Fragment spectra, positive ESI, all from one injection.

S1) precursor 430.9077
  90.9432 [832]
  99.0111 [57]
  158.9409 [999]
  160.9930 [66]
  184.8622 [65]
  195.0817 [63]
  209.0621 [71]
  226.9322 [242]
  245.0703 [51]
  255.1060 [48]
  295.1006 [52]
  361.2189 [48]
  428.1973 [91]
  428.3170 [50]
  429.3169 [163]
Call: Likely inorganic or metal-containing ion. (p = 0.80). RT = 10.9 min

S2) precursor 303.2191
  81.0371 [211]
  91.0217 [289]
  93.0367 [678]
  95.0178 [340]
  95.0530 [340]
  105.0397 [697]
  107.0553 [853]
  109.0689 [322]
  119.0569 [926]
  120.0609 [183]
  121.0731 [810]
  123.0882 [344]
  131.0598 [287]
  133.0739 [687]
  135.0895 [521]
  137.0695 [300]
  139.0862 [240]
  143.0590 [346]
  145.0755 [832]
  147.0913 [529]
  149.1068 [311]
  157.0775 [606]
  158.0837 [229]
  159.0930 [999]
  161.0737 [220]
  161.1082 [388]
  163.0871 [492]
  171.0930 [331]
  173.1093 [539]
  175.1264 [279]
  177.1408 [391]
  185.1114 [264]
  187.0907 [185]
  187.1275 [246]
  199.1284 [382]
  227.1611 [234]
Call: Fragments with one fitting formula: 149.1068 C9H13N2+, 147.0913 C9H11N2+, 145.0755 C9H9N2+, 139.0862 C7H11N2O+. RT = 6.5 min

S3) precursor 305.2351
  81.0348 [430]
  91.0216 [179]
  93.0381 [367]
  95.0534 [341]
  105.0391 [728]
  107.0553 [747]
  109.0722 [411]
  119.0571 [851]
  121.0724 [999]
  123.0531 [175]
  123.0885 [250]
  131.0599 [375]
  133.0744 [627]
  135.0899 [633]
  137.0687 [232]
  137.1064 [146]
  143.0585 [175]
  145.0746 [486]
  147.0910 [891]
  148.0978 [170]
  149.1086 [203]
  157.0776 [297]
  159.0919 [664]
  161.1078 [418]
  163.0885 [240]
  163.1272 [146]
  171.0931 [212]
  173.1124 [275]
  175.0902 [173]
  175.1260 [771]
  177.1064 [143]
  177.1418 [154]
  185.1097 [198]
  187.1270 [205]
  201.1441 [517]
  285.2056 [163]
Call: Fragments with one fitting formula: 161.1078 C10H13N2+, 159.0919 C10H11N2+, 131.0599 C8H7N2+. RT = 6.6 min

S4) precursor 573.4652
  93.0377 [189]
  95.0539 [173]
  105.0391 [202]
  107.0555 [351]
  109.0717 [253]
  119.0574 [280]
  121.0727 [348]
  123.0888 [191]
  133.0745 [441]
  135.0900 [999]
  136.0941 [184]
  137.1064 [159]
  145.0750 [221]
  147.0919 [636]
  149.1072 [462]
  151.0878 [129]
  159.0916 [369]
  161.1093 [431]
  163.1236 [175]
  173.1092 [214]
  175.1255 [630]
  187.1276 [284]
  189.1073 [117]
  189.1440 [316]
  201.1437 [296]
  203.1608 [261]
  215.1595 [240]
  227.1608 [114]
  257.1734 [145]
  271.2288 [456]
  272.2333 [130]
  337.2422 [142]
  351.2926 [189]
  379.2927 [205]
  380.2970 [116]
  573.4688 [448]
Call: Fragments with one fitting formula: 159.0916 C10H11N2+, 149.1072 C9H13N2+, 147.0919 C9H11N2+. RT = 7.0 min

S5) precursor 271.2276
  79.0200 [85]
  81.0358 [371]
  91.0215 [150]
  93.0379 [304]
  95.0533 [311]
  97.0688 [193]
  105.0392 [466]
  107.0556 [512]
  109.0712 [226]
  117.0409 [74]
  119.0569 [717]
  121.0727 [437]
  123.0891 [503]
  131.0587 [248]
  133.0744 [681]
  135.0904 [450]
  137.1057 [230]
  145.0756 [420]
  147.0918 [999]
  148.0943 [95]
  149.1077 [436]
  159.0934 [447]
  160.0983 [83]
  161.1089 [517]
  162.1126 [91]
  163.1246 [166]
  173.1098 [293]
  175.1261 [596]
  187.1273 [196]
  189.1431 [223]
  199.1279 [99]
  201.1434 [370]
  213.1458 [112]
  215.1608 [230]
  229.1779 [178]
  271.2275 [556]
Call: No annotation. RT = 7.0 min

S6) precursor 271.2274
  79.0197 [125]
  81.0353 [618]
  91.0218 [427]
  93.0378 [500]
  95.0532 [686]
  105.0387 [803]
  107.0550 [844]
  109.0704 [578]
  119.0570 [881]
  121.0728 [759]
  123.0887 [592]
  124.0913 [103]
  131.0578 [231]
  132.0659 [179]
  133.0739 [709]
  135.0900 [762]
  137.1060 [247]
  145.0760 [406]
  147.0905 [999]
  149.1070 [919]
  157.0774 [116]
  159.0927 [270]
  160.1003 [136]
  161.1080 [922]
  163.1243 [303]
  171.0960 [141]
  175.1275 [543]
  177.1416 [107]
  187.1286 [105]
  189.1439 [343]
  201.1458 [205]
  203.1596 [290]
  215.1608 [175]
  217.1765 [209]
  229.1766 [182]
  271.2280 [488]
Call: Unassigned. RT = 7.3 min

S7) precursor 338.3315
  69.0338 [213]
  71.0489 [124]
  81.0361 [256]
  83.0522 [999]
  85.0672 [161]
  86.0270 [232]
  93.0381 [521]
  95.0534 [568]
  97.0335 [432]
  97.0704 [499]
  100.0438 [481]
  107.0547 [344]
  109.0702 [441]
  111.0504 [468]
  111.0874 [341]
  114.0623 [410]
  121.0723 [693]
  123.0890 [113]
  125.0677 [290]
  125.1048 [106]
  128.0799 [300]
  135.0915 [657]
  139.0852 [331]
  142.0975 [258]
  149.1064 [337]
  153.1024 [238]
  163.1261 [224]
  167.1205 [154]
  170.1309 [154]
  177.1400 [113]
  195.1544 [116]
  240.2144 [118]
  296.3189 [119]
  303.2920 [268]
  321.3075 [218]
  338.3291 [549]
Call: Fragments with one fitting formula: 135.0915 C8H11N2+, 71.0489 C4H7O+, 69.0338 C4H5O+. RT = 8.7 min

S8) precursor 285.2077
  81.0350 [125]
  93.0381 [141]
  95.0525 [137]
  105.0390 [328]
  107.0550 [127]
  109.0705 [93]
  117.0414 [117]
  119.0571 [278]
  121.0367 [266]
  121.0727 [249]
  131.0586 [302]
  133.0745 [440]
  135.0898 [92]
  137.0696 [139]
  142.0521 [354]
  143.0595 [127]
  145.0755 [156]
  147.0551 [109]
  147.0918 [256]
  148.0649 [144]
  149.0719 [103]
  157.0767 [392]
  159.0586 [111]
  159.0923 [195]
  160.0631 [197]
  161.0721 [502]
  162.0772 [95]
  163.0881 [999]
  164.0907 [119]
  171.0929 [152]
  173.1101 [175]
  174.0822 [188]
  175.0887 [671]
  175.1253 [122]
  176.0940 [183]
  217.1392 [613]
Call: Fragments with one fitting formula: 159.0923 C10H11N2+, 147.0918 C9H11N2+, 145.0755 C9H9N2+. RT = 6.7 min

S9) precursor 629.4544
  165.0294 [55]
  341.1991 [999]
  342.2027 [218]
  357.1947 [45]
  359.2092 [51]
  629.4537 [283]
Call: Ranked ion formulas (unconfirmed): C37H61N2O6+ (score 0.66, explains 82%). If right, neutral C37H60N2O6, [M+H]+. RT = 9.6 min

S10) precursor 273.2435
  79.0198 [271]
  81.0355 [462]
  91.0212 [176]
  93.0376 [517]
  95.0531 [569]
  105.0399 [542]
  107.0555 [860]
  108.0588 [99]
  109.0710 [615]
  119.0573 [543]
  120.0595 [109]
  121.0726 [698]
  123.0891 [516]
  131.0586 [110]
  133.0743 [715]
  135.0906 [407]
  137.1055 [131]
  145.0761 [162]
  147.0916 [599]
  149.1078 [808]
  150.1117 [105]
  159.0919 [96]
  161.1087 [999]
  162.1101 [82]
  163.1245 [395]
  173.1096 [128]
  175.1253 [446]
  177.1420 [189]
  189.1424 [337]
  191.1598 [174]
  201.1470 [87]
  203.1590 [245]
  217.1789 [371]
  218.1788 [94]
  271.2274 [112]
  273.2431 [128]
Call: No confident match or formula. RT = 7.4 min

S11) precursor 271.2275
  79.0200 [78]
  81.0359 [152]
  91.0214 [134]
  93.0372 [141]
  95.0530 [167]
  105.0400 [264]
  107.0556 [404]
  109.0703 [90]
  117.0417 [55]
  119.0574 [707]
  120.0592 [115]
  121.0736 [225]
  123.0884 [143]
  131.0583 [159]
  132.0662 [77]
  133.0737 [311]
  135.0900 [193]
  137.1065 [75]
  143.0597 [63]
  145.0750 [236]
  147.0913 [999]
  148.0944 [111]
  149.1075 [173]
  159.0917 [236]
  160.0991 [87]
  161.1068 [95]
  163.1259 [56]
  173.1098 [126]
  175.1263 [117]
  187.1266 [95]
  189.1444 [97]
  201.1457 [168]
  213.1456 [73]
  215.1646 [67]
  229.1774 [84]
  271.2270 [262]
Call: Not annotated. RT = 8.5 min

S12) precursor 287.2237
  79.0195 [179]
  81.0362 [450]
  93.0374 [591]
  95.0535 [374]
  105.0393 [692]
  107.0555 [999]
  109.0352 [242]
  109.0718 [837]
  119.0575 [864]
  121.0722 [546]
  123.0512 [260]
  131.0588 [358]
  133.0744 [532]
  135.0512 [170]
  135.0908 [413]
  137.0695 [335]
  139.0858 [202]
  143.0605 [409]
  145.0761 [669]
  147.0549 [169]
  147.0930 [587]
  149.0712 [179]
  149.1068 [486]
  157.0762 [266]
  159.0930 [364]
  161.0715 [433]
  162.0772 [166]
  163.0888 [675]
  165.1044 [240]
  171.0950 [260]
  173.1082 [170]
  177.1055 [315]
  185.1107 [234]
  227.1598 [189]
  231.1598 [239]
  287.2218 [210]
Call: Neutral losses: C4H8 to 231.1598. Fragments with one fitting formula: 157.0762 C10H9N2+, 149.1068 C9H13N2+, 145.0761 C9H9N2+, 143.0605 C9H7N2+. RT = 7.4 min

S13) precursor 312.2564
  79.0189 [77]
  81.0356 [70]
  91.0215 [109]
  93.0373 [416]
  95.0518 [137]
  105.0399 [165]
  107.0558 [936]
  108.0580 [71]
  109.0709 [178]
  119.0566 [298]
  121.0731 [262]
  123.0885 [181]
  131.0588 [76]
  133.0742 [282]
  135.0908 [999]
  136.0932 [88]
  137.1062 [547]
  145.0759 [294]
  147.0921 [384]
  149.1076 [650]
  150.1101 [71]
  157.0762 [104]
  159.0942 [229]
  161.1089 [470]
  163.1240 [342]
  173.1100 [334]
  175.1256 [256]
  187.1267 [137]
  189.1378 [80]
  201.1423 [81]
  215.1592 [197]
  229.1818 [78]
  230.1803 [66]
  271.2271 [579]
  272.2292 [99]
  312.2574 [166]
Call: No annotation. RT = 7.1 min

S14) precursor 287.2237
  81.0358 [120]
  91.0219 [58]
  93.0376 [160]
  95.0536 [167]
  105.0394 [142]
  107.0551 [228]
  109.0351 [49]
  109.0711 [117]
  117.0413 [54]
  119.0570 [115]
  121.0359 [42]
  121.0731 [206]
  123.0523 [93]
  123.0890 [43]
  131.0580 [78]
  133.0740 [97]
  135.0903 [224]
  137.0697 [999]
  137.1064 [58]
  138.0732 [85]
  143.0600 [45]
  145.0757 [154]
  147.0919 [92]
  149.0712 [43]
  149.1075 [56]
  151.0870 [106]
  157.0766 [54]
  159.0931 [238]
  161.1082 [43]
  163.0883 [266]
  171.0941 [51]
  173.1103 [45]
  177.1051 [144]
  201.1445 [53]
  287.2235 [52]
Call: Fragments with one fitting formula: 157.0766 C10H9N2+, 149.1075 C9H13N2+, 147.0919 C9H11N2+, 145.0757 C9H9N2+. RT = 6.3 min

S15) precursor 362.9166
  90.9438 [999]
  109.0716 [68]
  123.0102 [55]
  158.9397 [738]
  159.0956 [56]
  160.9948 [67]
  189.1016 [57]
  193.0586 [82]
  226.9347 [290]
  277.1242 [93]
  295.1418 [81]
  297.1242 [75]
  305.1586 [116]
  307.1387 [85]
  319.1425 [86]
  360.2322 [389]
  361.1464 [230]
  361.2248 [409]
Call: Likely inorganic or metal-containing ion. (p = 0.80). RT = 10.7 min

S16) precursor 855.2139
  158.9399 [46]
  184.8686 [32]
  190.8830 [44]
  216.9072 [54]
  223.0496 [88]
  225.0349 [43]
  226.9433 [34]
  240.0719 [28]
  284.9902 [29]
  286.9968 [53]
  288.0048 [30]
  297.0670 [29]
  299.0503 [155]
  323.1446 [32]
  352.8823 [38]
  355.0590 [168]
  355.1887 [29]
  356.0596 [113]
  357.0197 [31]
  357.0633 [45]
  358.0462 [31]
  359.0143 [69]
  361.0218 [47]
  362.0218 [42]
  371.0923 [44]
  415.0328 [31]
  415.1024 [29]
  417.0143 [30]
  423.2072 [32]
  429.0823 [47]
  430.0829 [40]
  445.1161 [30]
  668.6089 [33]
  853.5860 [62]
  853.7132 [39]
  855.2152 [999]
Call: Tentative composition C42H40NaO18+. RT = 10.2 min

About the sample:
Mass spectrometer: maXis
Extract: dichloromethane-methanol (1:1)
Material: cembrane diterpene reference compounds
Run type: standard
Method: C18 reverse phase, ESI positive, maXis
Dataset: Sarcophyton coral samples from Palau
Keywords: Sarcophyton, cembrane, cembranoid, terpene, diterpene, Palau
Accession: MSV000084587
